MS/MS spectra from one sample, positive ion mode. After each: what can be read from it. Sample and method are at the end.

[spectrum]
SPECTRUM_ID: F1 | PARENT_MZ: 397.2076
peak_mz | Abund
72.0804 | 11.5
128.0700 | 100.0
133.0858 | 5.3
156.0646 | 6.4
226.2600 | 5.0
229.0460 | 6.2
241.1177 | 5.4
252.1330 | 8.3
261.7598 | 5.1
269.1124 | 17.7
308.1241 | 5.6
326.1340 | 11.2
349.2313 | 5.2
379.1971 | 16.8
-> Best ion formula, uncertain: C18H29N4O6+. Estimated probability 0.66. Eluted at 203 s. CE 35.
Peak formulas, by exact mass: 72.0804 = C4H10N+; 128.0700 = C6H10NO2+; 133.0858 = C6H13O3+; 156.0646 = C7H10NO3+; 241.1177 = C11H17N2O4+; 252.1330 = C12H18N3O3+; 269.1124 = C12H17N2O5+

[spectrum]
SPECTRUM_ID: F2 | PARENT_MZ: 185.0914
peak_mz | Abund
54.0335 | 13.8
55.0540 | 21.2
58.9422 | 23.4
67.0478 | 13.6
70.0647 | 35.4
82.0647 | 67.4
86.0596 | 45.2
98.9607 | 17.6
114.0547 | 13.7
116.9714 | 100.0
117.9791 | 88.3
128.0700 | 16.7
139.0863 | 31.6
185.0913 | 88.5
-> Best ion formula, uncertain: C8H13N2O3+. Eluted at 203 s. CE 35.

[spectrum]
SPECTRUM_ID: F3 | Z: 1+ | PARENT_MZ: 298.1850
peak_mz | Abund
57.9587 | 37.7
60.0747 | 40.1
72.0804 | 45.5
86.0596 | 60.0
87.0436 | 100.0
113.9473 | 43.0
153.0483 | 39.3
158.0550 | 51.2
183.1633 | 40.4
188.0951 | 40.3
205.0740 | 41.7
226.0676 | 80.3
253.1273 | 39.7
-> Ion formula C12H28NO7+; adduct and structure open. This scan alone may not settle the call. Eluted at 203 s. CE 35.

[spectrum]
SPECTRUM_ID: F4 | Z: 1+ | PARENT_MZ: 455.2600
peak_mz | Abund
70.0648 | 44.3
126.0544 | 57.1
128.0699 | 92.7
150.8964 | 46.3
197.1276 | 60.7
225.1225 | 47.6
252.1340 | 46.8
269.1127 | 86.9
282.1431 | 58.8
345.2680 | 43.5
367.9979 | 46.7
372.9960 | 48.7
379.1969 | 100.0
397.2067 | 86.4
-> Likely formula C10H17N3O3 ([2M+H]+, ion C20H35N6O6+). Likely class: Carboxylic acids and derivatives. This ion alone may not settle the call. Estimated probability 0.86. Eluted at 203 s. CE 35.
Peak formulas, by exact mass: 70.0648 = C4H8N+; 126.0544 = C6H8NO2+; 128.0699 = C6H10NO2+; 197.1276 = C10H17N2O2+; 225.1225 = C11H17N2O3+; 252.1340 = C14H20O4+•; 269.1127 = C12H17N2O5+; 282.1431 = C13H20N3O4+; 397.2067 = C18H29N4O6+ (loss of C2H6N2)

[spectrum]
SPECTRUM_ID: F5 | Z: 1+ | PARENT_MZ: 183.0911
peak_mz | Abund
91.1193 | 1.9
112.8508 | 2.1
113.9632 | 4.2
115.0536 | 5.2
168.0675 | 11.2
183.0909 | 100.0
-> [M+H]+ of C12H10N2; a weak lead is Harman, Cc1nccc2c1[nH]c1ccccc12 or something close to it. Estimated probability 0.53. Eluted at 204 s. CE 35.
Peak formulas, by exact mass: 115.0536 = C9H7+ (loss of C3H4N2); 168.0675 = C11H8N2+•; 183.0909 = C12H11N2+ precursor
Chance of each structure for C12H10N2 [M+H]+: Harman, Cc1nccc2c1[nH]c1ccccc12, p=48%; Marinoquinoline A, Cc1nc2ccccc2c2cc[nH]c12, p=5%; 5-methyl-9H-pyrido[2,3-b]indole, Cc1cccc2[nH]c3ncccc3c12, p=5%; none of these, p=42%

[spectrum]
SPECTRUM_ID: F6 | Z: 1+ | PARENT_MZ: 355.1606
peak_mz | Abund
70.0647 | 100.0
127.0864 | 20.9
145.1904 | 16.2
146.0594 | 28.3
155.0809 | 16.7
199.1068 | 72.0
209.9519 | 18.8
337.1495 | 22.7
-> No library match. Ranked ion formulas (unconfirmed): C15H23N4O6+ (score 0.43, explains 82%). Losses from the precursor: H2O to 337.1495. Eluted at 204 s. CE 35.

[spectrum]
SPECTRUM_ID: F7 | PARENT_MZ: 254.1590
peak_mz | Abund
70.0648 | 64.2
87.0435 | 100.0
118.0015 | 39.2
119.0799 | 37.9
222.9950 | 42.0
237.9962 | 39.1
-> Best ion formula, uncertain: C10H24NO6+. This scan alone may not settle the call. Estimated probability 0.84. Eluted at 204 s. CE 35.
Peak formulas, by exact mass: 70.0648 = C4H8N+; 87.0435 = C4H7O2+

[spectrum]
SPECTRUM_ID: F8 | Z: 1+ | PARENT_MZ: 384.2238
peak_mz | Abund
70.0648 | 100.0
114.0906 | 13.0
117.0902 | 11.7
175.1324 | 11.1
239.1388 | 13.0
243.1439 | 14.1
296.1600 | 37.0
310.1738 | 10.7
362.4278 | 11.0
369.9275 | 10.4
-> Best ion formula, uncertain: C17H30N5O5+. Estimated probability 0.69. Eluted at 205 s. CE 35.
Peak formulas, by exact mass: 70.0648 = C4H8N+; 114.0906 = C6H12NO+; 117.0902 = C6H13O2+; 175.1324 = C9H19O3+; 239.1388 = C12H19N2O3+; 243.1439 = C10H19N4O3+; 310.1738 = C15H24N3O4+ (loss of C2H6N2O)

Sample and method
Organism: Homo sapiens
Instrument: Obitrap ID-X Tribrid
Study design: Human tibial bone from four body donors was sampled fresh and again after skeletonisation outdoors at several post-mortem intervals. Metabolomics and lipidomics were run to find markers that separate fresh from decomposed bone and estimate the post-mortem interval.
Clinical group: deceased body donor
Material: tibial bone
Method: HILIC, positive ESI, metabolomics
Decomposition stage: Skeletonised
Time: 790 days post-mortem
Dataset: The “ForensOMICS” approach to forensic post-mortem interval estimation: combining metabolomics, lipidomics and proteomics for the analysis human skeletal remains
